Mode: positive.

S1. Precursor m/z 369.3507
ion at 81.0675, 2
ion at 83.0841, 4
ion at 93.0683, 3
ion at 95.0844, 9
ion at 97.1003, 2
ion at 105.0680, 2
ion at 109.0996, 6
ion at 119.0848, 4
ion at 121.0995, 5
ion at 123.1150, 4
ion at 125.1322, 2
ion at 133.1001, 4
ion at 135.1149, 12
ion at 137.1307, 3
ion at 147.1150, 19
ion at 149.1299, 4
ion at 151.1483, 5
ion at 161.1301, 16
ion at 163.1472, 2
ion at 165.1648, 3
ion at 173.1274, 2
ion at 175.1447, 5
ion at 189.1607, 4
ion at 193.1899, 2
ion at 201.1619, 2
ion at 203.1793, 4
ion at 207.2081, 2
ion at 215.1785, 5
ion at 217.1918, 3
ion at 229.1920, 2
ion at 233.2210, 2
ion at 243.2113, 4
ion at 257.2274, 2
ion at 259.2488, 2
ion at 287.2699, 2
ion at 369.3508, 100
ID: Ion formula C27H45+; adduct and structure open. A better scan would help confirm this. It comes off at 9.6 min.

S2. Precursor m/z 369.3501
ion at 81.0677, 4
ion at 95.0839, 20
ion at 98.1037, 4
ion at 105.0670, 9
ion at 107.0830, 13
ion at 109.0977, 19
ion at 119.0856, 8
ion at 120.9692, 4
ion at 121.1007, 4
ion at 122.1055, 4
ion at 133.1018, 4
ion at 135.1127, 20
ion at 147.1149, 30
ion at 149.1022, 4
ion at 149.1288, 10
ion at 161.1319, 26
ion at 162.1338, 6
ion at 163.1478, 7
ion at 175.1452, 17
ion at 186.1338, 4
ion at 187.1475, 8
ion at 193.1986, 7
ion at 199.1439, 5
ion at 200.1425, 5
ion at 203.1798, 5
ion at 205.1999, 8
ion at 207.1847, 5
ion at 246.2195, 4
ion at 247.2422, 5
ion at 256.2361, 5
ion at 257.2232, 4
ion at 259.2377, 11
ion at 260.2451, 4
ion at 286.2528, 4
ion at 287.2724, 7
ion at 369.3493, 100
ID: Ion formula C27H45+; adduct and structure open. Much of the strong signal is not assigned to this ion. It comes off at 9.6 min.

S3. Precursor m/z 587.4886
ion at 78.9160, 2
ion at 95.0859, 2
ion at 99.0797, 2
ion at 110.0593, 2
ion at 183.1753, 2
ion at 199.1749, 3
ion at 200.1799, 2
ion at 219.1986, 2
ion at 227.1472, 3
ion at 227.1988, 100 = C14H27O2+
ion at 228.1092, 3
ion at 228.2008, 13
ion at 229.2068, 4
ion at 232.1873, 2
ion at 240.2632, 2
ion at 245.9439, 3
ion at 255.1842, 2
ion at 255.2310, 86 = C16H31O2+
ion at 256.2037, 5
ion at 256.2344, 10
ion at 257.2379, 4
ion at 264.2705, 4
ion at 283.2587, 7
ion at 317.2348, 2
ion at 375.1984, 2
ion at 425.8339, 2
ion at 528.5068, 2
ion at 567.4933, 2
ion at 570.5108, 2
ion at 571.5184, 2
ion at 583.8673, 2
ion at 584.4510, 2
ion at 584.4916, 2
ion at 585.3964, 3
ion at 585.4523, 3
ion at 585.8920, 3
ID: Best ion formula, uncertain: C34H67O7+. A better scan would help confirm this. Estimated probability 0.82. It comes off at 9.7 min.

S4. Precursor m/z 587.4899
ion at 105.0643, 3
ion at 125.0937, 3
ion at 149.1899, 6
ion at 161.1282, 4
ion at 171.1223, 3
ion at 199.1682, 16 = C12H23O2+
ion at 200.1707, 3
ion at 201.1648, 5
ion at 203.1391, 3
ion at 227.2002, 86 = C14H27O2+
ion at 228.2007, 11
ion at 229.1993, 5
ion at 255.2311, 100 = C16H31O2+
ion at 256.2361, 17
ion at 257.1351, 3
ion at 258.2406, 2
ion at 266.2466, 3
ion at 283.2657, 15
ion at 285.0948, 5
ion at 285.2645, 3
ion at 308.2921, 3
ion at 311.2569, 3
ion at 311.2963, 8
ion at 312.2980, 3
ion at 317.1812, 4
ion at 357.2567, 3
ion at 358.2680, 3
ion at 419.2311, 3
ion at 510.4490, 4
ion at 524.4932, 4
ion at 552.5200, 3
ion at 558.0127, 3
ion at 559.0162, 3
ion at 567.5616, 4
ion at 584.4230, 3
ion at 585.4093, 5
ID: Best ion formula, uncertain: C34H67O7+. A better scan would help confirm this. Estimated probability 0.82. It comes off at 9.7 min.

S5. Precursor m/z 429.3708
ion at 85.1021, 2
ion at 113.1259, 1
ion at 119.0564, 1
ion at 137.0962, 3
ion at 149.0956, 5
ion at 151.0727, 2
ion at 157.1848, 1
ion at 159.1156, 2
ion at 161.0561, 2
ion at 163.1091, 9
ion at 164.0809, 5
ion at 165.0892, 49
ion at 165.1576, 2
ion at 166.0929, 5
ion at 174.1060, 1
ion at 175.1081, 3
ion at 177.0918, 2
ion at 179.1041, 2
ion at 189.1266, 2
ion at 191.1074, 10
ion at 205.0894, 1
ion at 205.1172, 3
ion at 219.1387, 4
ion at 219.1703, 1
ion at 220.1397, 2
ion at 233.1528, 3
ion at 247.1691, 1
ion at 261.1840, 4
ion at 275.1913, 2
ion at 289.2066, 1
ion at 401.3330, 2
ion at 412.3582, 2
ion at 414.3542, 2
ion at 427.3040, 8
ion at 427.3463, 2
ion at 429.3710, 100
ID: Ion formula C29H49O2+; adduct and structure open. A better scan would help confirm this. It comes off at 9.7 min.

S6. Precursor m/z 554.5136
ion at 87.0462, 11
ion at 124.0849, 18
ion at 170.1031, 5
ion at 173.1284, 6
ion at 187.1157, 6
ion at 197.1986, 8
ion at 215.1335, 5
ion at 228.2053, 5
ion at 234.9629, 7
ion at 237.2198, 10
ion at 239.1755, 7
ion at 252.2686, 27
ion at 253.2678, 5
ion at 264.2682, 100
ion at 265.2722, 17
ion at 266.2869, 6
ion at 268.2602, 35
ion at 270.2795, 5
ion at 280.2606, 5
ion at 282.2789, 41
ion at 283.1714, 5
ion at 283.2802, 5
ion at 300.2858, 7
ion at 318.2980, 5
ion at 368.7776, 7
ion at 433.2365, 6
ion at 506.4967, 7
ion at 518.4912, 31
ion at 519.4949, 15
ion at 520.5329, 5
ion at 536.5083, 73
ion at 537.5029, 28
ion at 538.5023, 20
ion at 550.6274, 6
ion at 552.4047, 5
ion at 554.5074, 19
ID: Ion formula C34H68NO4+; adduct and structure open. A better scan would help confirm this. It comes off at 9.5 min.

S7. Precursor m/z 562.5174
ion at 81.0691, 5 = C6H9+
ion at 99.0785, 5
ion at 124.0814, 6
ion at 205.2010, 5
ion at 213.9709, 9
ion at 249.2445, 5
ion at 252.2710, 5
ion at 262.2458, 14
ion at 264.2673, 100 = C18H34N+
ion at 265.2733, 10
ion at 280.2617, 6 = C18H34NO+
ion at 281.2970, 5
ion at 282.0788, 6
ion at 282.2740, 34
ion at 283.2846, 14
ion at 299.1411, 8
ion at 308.2852, 9
ion at 309.3362, 5
ion at 310.3104, 32 = C20H40NO+
ion at 311.2930, 7 = C20H39O2+
ion at 402.2273, 5
ion at 450.1630, 7
ion at 515.3146, 7
ion at 517.3201, 6
ion at 524.4471, 5
ion at 526.5179, 9
ion at 544.5084, 55 = C36H66NO2+ loss of H2O
ion at 545.5181, 25 = C36H67NO2+•
ion at 546.4146, 4
ion at 546.5208, 12
ion at 548.4831, 5
ion at 559.2729, 8
ion at 559.3794, 52
ion at 559.4772, 6
ion at 559.5211, 5
ion at 560.3829, 21
ID: Likely formula C36H67NO3 ([M+H]+, ion C36H68NO3+). Likely class: Sphingolipids. Estimated probability 0.90. It comes off at 9.5 min.

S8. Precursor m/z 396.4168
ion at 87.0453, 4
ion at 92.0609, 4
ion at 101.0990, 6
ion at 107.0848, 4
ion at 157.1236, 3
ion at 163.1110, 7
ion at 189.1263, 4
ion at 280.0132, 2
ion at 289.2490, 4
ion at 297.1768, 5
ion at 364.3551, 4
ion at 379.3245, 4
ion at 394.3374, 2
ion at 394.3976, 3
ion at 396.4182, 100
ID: Best ion formula, uncertain: C26H54NO+. A better scan would help confirm this. It comes off at 9.5 min.

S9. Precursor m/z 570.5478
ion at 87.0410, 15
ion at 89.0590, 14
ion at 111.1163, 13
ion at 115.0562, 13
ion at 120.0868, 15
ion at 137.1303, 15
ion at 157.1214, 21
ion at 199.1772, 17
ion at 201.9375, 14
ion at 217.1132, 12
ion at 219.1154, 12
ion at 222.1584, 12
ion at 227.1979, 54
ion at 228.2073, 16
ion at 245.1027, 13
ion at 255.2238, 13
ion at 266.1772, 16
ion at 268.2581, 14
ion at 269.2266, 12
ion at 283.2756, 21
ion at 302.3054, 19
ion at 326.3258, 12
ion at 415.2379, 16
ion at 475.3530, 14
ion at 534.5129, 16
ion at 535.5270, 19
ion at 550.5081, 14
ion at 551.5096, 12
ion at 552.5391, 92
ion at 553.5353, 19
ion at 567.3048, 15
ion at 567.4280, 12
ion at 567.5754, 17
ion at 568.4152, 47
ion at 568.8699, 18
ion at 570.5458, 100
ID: Ion formula C35H72NO4+; adduct and structure open. A better scan would help confirm this. It comes off at 9.6 min.

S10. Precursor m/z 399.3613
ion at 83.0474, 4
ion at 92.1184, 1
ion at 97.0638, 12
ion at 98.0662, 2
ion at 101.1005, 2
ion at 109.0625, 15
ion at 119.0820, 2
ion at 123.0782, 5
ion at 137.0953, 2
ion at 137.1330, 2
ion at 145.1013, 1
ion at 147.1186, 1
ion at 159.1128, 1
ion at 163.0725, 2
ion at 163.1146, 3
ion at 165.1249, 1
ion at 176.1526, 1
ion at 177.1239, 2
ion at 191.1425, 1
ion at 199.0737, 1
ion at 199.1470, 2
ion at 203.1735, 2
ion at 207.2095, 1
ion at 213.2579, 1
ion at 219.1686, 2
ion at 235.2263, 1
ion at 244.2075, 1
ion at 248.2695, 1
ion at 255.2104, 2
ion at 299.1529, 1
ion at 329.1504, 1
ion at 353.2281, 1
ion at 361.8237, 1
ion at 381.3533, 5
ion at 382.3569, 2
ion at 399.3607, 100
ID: Likely formula C28H46O ([M+H]+, ion C28H47O+). It comes off at 9.6 min.

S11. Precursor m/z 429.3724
ion at 85.1002, 3 = C6H13+
ion at 97.0980, 3
ion at 99.1157, 1
ion at 135.0797, 3 = C9H11O+
ion at 137.0981, 3
ion at 139.0735, 2
ion at 149.0939, 5
ion at 163.1116, 9 = C11H15O+
ion at 164.0816, 9
ion at 165.0897, 50 = C10H13O2+
ion at 166.0892, 5
ion at 167.0975, 2
ion at 176.0821, 2
ion at 176.1373, 1
ion at 177.0899, 8 = C11H13O2+
ion at 179.1025, 2
ion at 186.0991, 4
ion at 187.1019, 1
ion at 189.1311, 2
ion at 191.1052, 8 = C12H15O2+
ion at 195.0998, 2
ion at 201.1262, 2
ion at 205.1211, 9 = C13H17O2+
ion at 219.1359, 3
ion at 220.1369, 2
ion at 229.1571, 2
ion at 233.1476, 2
ion at 247.1724, 5
ion at 261.1824, 2
ion at 359.2841, 2
ion at 387.3639, 2
ion at 401.3289, 2
ion at 411.3642, 2
ion at 427.3032, 7
ion at 427.3996, 3
ion at 429.3713, 100 = C29H49O2+ precursor
ID: Ion formula C29H49O2+; adduct and structure open. A better scan would help confirm this. Estimated probability 0.95. It comes off at 9.7 min.
Chance of each structure for C29H48O2 [M+H]+: 0.27 C=C(C)CCCC(C)CCCC(C)CCCC1(C)CCc2c(C)c(O)c(C)c(C)c2O1; 0.04 Cc1c(C)c2c(c(C)c1O)CCC(C)(CCCC(C)CCCC(C)CCC1CC1C)O2; 0.69 other

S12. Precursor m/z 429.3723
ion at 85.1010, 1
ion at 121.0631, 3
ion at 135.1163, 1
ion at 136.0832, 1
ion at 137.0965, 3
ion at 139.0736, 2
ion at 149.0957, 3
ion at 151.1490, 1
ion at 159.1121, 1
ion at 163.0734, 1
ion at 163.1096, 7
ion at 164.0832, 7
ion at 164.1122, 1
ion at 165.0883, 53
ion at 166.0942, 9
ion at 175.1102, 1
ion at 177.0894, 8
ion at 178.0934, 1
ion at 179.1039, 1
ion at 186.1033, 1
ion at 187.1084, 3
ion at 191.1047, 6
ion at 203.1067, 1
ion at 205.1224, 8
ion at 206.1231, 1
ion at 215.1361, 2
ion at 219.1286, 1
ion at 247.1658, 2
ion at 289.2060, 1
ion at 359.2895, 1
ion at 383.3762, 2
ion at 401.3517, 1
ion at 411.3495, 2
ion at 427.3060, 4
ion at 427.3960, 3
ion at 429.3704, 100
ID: Ion formula C29H49O2+; adduct and structure open. A better scan would help confirm this. It comes off at 9.7 min.

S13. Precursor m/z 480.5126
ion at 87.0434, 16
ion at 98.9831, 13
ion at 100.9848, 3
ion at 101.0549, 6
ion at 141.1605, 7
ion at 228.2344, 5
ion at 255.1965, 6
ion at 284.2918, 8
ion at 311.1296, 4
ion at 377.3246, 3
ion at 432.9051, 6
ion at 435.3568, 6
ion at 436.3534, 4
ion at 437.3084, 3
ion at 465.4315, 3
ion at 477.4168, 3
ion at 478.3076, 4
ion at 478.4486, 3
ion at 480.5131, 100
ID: Best ion formula, uncertain: C32H66NO+. A better scan would help confirm this. It comes off at 9.5 min.

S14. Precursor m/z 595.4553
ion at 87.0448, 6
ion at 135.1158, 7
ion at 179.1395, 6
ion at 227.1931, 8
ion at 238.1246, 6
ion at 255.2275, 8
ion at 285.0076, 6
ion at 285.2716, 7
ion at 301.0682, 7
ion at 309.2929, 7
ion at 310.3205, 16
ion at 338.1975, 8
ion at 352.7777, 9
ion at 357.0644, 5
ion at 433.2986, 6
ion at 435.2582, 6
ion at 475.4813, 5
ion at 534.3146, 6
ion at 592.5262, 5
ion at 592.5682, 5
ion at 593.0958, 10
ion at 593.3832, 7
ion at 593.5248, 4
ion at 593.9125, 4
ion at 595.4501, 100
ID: Small ions: 135.1158 C10H15+, 87.0448 C4H7O2+. It comes off at 9.7 min.

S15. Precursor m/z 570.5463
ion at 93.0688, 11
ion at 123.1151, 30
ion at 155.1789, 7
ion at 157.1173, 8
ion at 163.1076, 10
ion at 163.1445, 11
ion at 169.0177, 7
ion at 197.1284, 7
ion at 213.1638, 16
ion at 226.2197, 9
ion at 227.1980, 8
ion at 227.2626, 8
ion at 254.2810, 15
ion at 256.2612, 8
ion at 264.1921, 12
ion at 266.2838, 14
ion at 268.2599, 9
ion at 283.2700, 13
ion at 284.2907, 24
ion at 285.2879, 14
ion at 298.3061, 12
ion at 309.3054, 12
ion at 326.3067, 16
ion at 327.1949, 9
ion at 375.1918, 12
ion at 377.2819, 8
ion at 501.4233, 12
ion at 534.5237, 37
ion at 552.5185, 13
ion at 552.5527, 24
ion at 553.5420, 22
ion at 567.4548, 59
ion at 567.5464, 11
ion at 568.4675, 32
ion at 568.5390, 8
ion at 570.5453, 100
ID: Best ion formula, uncertain: C35H72NO4+. It comes off at 9.7 min.

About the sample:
Organism or sample type: Homo sapiens
MS platform: maXis
Study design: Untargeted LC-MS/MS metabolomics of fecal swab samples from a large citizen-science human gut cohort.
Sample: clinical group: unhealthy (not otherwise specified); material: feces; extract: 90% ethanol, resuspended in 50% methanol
Project: AmericanGut3K dataset
MassIVE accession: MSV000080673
